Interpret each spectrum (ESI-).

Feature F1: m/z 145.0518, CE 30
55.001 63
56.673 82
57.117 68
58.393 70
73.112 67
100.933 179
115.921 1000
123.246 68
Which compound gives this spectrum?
Likely inorganic or metal-containing ion. (p = 0.80) The spectrum may be mixed. Observed at 960 s.

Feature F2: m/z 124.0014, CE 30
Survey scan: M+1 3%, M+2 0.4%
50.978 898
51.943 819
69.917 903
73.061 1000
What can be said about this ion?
Likely inorganic or metal-containing ion. (p = 0.65). Observed at 1001 s.

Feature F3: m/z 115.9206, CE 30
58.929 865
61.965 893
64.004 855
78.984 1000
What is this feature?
Likely inorganic or metal-containing ion. (p = 0.65). Observed at 1077 s.

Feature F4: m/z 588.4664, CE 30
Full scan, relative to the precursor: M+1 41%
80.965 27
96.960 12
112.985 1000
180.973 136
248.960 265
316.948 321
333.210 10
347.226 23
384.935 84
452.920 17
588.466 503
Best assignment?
Ion formula probably C33H66NO5S-. This spectrum alone may not be enough to confirm it. Some main peaks are unassigned, so the spectrum may be mixed. Observed at 1083 s.

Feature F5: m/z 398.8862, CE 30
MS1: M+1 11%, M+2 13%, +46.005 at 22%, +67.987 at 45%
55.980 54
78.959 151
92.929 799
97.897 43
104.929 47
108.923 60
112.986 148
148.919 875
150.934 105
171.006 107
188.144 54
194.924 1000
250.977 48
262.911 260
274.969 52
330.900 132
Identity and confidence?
Likely inorganic or metal-containing ion. (p = 0.65). Observed at 1085 s.

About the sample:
Instrument: Thermo Scientific Q Exactive Plus
